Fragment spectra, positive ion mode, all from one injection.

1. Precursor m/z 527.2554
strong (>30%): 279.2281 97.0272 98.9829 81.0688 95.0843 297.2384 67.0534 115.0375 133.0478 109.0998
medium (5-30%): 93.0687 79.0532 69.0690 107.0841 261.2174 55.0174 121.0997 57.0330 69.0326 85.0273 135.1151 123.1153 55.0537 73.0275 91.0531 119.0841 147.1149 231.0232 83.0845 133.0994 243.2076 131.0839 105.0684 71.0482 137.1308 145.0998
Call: Fragments with one fitting formula: 57.0330 C3H5O+, 55.0537 C4H7+, 55.0174 C3H3O+. Retention 350 s.

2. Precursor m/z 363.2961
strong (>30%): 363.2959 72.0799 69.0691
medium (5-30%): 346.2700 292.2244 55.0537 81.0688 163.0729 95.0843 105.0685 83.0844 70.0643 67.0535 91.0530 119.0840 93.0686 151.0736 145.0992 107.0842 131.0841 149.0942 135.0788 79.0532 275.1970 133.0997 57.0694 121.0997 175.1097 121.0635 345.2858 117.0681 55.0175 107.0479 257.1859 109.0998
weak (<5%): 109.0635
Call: Neutral losses: NH3 to 346.2700, H2O to 345.2858. Fragments with one fitting formula: 67.0535 C5H7+, 57.0694 C4H9+, 55.0537 C4H7+, 55.0175 C3H3O+. Retention 350 s.

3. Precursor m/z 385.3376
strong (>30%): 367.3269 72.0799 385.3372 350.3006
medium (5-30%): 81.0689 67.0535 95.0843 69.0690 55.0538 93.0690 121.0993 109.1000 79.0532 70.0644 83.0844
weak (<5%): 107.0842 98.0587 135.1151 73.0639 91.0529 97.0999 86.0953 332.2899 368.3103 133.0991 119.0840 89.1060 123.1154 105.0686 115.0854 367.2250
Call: Neutral losses: H2O to 367.3269, H2O + NH3 to 350.3006. Fragments with one fitting formula: 67.0535 C5H7+, 55.0538 C4H7+. Retention 350 s.

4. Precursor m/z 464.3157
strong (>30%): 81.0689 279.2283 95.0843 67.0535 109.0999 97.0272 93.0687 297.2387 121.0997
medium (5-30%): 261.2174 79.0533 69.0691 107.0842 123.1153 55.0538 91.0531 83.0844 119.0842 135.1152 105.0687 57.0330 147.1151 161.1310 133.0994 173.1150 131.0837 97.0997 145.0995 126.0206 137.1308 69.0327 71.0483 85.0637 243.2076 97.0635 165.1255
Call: Fragments with one fitting formula: 57.0330 C3H5O+, 55.0538 C4H7+. Retention 351 s.

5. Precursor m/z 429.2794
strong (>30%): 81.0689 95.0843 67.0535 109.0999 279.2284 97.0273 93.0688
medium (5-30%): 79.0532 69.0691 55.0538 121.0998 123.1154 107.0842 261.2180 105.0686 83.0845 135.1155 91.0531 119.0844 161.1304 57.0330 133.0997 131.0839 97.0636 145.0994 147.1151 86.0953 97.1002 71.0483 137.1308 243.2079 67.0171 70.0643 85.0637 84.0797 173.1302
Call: Fragments with one fitting formula: 57.0330 C3H5O+, 55.0538 C4H7+. Retention 352 s.

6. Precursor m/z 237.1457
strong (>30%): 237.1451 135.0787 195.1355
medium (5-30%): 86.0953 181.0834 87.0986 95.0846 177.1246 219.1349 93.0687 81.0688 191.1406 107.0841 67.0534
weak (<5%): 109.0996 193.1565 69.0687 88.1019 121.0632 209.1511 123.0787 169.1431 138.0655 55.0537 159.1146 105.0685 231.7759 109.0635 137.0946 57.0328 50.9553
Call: Neutral losses: H2O to 219.1349, C2H2O to 195.1355, C4H8 to 181.0834, C2H4O2 to 177.1246. Fragments with one fitting formula: 138.0655 C6H8N3O+, 55.0537 C4H7+. Retention 354 s.

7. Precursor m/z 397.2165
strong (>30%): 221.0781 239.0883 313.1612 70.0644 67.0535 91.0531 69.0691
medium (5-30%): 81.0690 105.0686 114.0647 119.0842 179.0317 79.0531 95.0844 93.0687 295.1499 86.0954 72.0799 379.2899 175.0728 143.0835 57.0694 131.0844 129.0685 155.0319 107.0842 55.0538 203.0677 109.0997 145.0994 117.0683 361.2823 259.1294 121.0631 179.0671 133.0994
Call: Fragments with one fitting formula: 70.0644 C4H8N+, 57.0694 C4H9+, 55.0538 C4H7+. Possible markers: 70.0644 (proline immonium). Retention 354 s.

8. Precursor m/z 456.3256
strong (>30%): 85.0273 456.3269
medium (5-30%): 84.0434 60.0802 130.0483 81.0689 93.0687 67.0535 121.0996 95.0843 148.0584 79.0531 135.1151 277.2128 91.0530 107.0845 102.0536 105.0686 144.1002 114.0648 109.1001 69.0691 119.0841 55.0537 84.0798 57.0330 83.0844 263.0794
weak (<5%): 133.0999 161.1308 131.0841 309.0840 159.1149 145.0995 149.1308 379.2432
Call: Fragments with one fitting formula: 60.0802 C3H10N+, 57.0330 C3H5O+, 55.0537 C4H7+. Retention 355 s.

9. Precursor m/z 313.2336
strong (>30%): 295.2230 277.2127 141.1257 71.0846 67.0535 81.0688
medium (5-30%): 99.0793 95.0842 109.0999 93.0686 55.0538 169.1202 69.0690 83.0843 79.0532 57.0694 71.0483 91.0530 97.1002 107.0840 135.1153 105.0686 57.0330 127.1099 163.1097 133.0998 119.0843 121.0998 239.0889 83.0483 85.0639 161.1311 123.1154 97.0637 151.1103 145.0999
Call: Neutral losses: H2O to 295.2230, 2 H2O to 277.2127. Fragments with one fitting formula: 57.0694 C4H9+, 57.0330 C3H5O+, 55.0538 C4H7+. Retention 356 s.

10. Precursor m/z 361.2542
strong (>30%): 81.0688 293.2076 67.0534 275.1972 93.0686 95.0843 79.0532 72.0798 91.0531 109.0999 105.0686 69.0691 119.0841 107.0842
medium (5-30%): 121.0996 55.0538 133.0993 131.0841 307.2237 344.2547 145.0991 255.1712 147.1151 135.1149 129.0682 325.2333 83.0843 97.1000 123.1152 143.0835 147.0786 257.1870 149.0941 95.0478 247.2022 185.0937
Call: Neutral losses: 2 H2O to 325.2333. Fragments with one fitting formula: 55.0538 C4H7+. Retention 357 s.

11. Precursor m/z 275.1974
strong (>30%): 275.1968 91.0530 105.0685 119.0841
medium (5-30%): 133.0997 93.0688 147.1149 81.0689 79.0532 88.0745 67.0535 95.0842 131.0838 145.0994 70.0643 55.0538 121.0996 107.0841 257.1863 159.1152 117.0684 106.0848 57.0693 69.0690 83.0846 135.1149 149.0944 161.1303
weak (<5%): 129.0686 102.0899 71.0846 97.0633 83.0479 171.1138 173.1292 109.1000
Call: Neutral losses: H2O to 257.1863. Fragments with one fitting formula: 57.0693 C4H9+, 55.0538 C4H7+. Retention 357 s.

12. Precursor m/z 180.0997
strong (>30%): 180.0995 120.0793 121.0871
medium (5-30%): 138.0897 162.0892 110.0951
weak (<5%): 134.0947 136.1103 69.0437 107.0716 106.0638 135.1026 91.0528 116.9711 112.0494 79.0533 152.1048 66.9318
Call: Neutral losses: H2O to 162.0892, C2H2O to 138.0897, CH2O2 to 134.0947, C2H4O2 to 120.0793. Retention 358 s.

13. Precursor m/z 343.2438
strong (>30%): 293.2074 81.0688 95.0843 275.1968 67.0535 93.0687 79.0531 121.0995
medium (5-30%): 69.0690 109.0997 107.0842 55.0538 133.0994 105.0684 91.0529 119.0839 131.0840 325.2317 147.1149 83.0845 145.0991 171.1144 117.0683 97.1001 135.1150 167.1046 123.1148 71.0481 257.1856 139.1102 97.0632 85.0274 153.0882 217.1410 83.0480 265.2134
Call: Neutral losses: H2O to 325.2317. Fragments with one fitting formula: 55.0538 C4H7+. Retention 358 s.

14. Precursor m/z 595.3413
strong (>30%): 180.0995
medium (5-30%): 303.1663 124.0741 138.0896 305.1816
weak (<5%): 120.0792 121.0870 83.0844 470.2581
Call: Ion formula C33H45N4O6+; adduct and structure open. Class: Tetrapyrroles and derivatives. The selected precursor is its M+2 isotope peak. Estimated probability 0.93. Retention 358 s.

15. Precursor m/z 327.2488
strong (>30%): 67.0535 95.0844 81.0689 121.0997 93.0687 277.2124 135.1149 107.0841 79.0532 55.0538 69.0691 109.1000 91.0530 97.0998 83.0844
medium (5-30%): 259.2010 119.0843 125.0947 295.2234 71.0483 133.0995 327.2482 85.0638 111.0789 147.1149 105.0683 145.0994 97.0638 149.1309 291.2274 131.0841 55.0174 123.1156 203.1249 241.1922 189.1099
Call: Neutral losses: 2 H2O to 291.2274. Fragments with one fitting formula: 55.0538 C4H7+, 55.0174 C3H3O+. Retention 359 s.

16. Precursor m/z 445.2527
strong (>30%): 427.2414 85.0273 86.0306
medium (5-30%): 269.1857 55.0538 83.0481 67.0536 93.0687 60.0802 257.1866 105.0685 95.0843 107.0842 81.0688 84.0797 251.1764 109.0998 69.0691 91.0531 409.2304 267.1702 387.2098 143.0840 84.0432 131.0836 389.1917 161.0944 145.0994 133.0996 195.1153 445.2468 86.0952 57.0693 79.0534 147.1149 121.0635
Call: Neutral losses: H2O to 427.2414, 2 H2O to 409.2304. Fragments with one fitting formula: 67.0536 C5H7+, 60.0802 C3H10N+, 57.0693 C4H9+, 55.0538 C4H7+. Retention 359 s.

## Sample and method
Source: Mus musculus
Mass spectrometer: Q Exactive
This injection: material: feces; method: Q Exactive; strain: C57BL/6J
Project: Hyperglycemic Gut Antibiotic Resilience
Tags: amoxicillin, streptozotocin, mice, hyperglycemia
